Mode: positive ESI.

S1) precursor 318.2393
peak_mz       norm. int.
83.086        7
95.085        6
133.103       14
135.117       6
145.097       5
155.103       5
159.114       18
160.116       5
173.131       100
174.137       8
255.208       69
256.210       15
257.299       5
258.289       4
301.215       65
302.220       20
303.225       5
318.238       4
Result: Neutral losses: NH3 to 301.215. Tentative formulas, best first: C15H32N3O4+ (score 0.72, explains 83%); C20H32NO2+ (score 0.24, explains 55%). Top candidate: [M+H]+ of C15H31N3O4. If C15H32N3O4+: peaks explained: 301.215 C15H29N2O4+, 255.208 C14H27N2O2+, 173.131 C13H17+, 159.114 C7H15N2O2+, 145.097 C6H13N2O2+, 135.117 C10H15+, 133.103 C10H13+, 95.085 C7H11+, 83.086 C6H11+. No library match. Retention 295 s.

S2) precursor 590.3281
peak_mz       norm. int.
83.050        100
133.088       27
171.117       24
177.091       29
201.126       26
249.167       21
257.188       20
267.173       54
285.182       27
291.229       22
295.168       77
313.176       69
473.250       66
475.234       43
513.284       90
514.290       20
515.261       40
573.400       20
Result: Ion formula probably C32H48NO9+. Retention 298 s.
Peak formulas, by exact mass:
  83.050 = C5H7O+
  171.117 = C13H15+
  177.091 = C11H13O2+
  201.126 = C14H17O+
  249.167 = C12H25O5+
  257.188 = C18H25O+
  267.173 = C19H23O+
  285.182 = C19H25O2+
  291.229 = C19H31O2+
  295.168 = C20H23O2+
  313.176 = C20H25O3+
  473.250 = C27H37O7+ (C5H11NO2 lost)
  475.234 = C26H35O8+ (C6H13NO lost)
  513.284 = C30H41O7+ (C2H7NO2 lost)
  515.261 = C29H39O8+ (C3H9NO lost)

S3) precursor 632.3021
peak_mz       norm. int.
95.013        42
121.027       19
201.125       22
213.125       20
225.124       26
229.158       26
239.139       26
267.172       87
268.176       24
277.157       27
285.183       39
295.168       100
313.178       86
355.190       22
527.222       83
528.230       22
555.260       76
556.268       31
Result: Ion formula probably C33H46NO11+. This scan alone may not settle the call. Retention 298 s.
Peak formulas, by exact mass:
  95.013 = C5H3O2+
  121.027 = C7H5O2+
  201.125 = C14H17O+
  213.125 = C15H17O+
  225.124 = C16H17O+
  229.158 = C16H21O+
  267.172 = C19H23O+
  277.157 = C20H21O+
  285.183 = C19H25O2+
  295.168 = C20H23O2+
  313.178 = C20H25O3+
  355.190 = C22H27O4+
  527.222 = C29H35O9+ (C4H11NO2 lost)
  555.260 = C31H39O9+ (C2H7NO2 lost)

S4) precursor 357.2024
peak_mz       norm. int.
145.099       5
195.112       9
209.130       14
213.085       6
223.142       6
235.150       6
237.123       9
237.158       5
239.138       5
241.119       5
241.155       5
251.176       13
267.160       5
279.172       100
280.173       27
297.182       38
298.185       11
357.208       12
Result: Ion formula probably C22H29O4+. This scan alone may not settle the call. Retention 304 s.
Peak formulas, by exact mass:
  209.130 = C16H17+ (C6H12O4 lost)
  235.150 = C18H19+ (C4H10O4 lost)
  241.119 = C16H17O2+ (C6H12O2 lost)
  267.160 = C15H23O4+ (C7H6 lost)
  279.172 = C20H23O+ (C2H6O3 lost)
  297.182 = C20H25O2+ (C2H4O2 lost)
  357.208 = C22H29O4+ (precursor)

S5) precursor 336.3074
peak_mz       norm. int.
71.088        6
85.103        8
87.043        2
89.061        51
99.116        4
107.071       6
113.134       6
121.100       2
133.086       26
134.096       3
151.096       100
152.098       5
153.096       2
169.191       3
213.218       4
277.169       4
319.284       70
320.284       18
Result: [M+NH4]+ of C18H38O4; probably Triethylene Glycol Monododecyl Ether, CCCCCCCCCCCCOCCOCCOCCO or a near isomer. Likely class: Organooxygen compounds. Retention 330 s.
Peak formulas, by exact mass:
  99.116 = C7H15+
  107.071 = C4H11O3+
  113.134 = C8H17+
  151.096 = C6H15O4+ (C12H27N lost)
  319.284 = C18H39O4+ (NH3 lost)
Candidates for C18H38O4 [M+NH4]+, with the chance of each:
  Triethylene Glycol Monododecyl Ether, CCCCCCCCCCCCOCCOCCOCCO (0.70)
  2-[2-[2-(10-methylundecoxy)ethoxy]ethoxy]ethanol, CC(C)CCCCCCCCCOCCOCCOCCO (0.06)
  2-[2-[2-(3-methylundecoxy)ethoxy]ethoxy]ethanol, CCCCCCCCC(C)CCOCCOCCOCCO (0.05)
  2-[2-[2-(9-methylundecoxy)ethoxy]ethoxy]ethanol, CCC(C)CCCCCCCCOCCOCCOCCO (0.04)
  2-[2-[2-(5-methylundecoxy)ethoxy]ethoxy]ethanol, CCCCCCC(C)CCCCOCCOCCOCCO (0.03)
  something else (0.12)

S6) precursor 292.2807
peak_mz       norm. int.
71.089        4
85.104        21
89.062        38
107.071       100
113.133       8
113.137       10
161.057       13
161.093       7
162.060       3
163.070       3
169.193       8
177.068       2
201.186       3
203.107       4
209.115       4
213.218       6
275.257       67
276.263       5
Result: No formula scored well. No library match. Retention 331 s.

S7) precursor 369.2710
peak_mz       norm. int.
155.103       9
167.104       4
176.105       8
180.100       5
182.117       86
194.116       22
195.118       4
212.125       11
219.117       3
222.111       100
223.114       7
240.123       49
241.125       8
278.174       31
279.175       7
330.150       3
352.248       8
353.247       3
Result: Ion formula probably C20H37N2O4+. Retention 331 s.
Peak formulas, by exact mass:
  180.100 = C10H14NO2+ (C10H23NO2 lost)
  182.117 = C10H16NO2+ (C10H21NO2 lost)
  194.116 = C11H16NO2+ (C9H21NO2 lost)
  240.123 = C12H18NO4+ (C8H19N lost)
  352.248 = C20H34NO4+ (NH3 lost)

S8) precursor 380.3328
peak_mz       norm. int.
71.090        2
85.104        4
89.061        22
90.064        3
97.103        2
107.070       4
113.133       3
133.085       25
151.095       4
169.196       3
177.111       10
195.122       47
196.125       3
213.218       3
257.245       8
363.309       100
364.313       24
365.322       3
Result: [M+NH4]+ of C20H42O5; a weak lead is 3,6,9,12-Tetraoxatetracosan-1-ol, CCCCCCCCCCCCOCCOCCOCCOCCO or something close to it. Retention 333 s.
Peak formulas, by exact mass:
  195.122 = C8H19O5+ (C12H27N lost)
  363.309 = C20H43O5+ (NH3 lost)
Candidates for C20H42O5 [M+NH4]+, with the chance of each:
  3,6,9,12-Tetraoxatetracosan-1-ol, CCCCCCCCCCCCOCCOCCOCCOCCO (0.59)
  something else (0.41)

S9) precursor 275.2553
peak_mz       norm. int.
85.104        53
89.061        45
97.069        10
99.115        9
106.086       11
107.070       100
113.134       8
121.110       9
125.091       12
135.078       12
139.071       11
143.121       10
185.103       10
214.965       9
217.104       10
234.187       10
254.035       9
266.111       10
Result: Ion formula probably C16H35O3+. Retention 333 s.
Peak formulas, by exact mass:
  99.115 = C7H15+ (C9H20O3 lost)
  107.070 = C4H11O3+ (C12H24 lost)
  113.134 = C8H17+ (C8H18O3 lost)
Candidates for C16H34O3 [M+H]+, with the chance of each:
  2-(2-dodecoxyethoxy)ethanol, CCCCCCCCCCCCOCCOCCO (0.38)
  something else (0.62)

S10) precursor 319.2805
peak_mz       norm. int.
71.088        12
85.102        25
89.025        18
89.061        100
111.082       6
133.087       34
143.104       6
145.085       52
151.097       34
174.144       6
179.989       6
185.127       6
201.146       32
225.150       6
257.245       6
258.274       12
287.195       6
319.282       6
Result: Fragments with one fitting formula: 111.082 C7H11O+, 89.061 C4H9O2+, 85.102 C6H13+. Often a marker: 89.061 (polyethylene glycol unit); isomers are possible. Tentative formulas, best first: C18H39O4+ (score 0.13, explains 50%). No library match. Retention 335 s.

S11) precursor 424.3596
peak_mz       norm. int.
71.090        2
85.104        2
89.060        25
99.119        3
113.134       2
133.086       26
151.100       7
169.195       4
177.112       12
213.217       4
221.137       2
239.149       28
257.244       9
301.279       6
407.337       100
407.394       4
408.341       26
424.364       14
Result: [M+NH4]+ of C22H46O6; a weak lead is Laureth-5, CCCCCCCCCCCCOCCOCCOCCOCCOCCO or something close to it. Retention 336 s.
Peak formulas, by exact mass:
  169.195 = C12H25+
  239.149 = C10H23O6+ (C12H27N lost)
  407.337 = C22H47O6+ (NH3 lost)
  424.364 = C22H50NO6+ (precursor)
Candidates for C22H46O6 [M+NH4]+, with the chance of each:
  Laureth-5, CCCCCCCCCCCCOCCOCCOCCOCCOCCO (0.59)
  CCCCCCCCC(C)CCOCCOCCOCCOCCOCCO (0.03)
  something else (0.38)

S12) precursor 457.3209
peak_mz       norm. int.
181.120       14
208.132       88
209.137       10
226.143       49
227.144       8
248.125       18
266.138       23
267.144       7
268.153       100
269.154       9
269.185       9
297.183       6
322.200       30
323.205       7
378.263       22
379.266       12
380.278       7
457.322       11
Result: Likely formula C24H41NO6 ([M+NH4]+, ion C24H45N2O6+). Retention 347 s.
Peak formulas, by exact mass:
  208.132 = C12H18NO2+
  226.143 = C12H20NO3+
  268.153 = C14H22NO4+ (C10H23NO2 lost)
  269.185 = C14H25N2O3+ (C10H20O3 lost)
  297.183 = C15H25N2O4+ (C9H20O2 lost)
  378.263 = C22H36NO4+ (C2H9NO2 lost)
  380.278 = C22H38NO4+ (C2H7NO2 lost)
  457.322 = C24H45N2O6+ (precursor)

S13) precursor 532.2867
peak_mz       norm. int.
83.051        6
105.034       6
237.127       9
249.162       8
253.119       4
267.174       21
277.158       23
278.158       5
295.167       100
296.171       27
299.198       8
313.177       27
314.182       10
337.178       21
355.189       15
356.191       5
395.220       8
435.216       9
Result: Likely formula C29H38O8 ([M+NH4]+, ion C29H42NO8+). Likely class: Prenol lipids. This scan alone may not settle the call. Retention 348 s.
Peak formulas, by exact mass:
  105.034 = C7H5O+
  237.127 = C17H17O+
  249.162 = C19H21+
  253.119 = C17H17O2+
  267.174 = C19H23O+
  277.158 = C20H21O+
  278.158 = C12H24NO6+
  295.167 = C20H23O2+
  299.198 = C20H27O2+
  313.177 = C20H25O3+
  337.178 = C22H25O3+ (C7H17NO5 lost)
  355.189 = C22H27O4+ (C7H15NO4 lost)
  395.220 = C25H31O4+ (C4H11NO4 lost)
  435.216 = C27H31O5+ (C2H11NO3 lost)

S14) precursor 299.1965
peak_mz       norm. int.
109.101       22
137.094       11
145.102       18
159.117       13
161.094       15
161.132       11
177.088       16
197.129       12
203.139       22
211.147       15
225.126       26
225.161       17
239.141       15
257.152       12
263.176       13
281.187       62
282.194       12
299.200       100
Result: The ion is C20H27O2+. This scan alone may not settle the call. Retention 349 s.
Peak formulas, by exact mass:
  109.101 = C8H13+ (C12H14O2 lost)
  137.094 = C9H13O+ (C11H14O lost)
  145.102 = C11H13+ (C9H14O2 lost)
  159.117 = C12H15+ (C8H12O2 lost)
  161.132 = C12H17+ (C8H10O2 lost)
  211.147 = C16H19+ (C4H8O2 lost)
  225.126 = C16H17O+ (C4H10O lost)
  239.141 = C17H19O+ (C3H8O lost)
  257.152 = C17H21O2+ (C3H6 lost)
  263.176 = C20H23+ (2 H2O lost)
  281.187 = C20H25O+ (H2O lost)
  299.200 = C20H27O2+ (precursor)

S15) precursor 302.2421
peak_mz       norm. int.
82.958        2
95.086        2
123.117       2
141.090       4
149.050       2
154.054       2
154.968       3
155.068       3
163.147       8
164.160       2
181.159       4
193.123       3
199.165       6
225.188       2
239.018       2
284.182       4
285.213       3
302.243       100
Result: Ion formula probably C18H33NNaO+. This ion alone may not settle the call. Retention 356 s.

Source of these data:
Source given for the study: eudicotyledons
Acquired on: Maxis II q-TOF
Preparation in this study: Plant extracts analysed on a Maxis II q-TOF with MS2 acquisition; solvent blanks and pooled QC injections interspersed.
Material: stem
Dataset: Various plant parts
Accession: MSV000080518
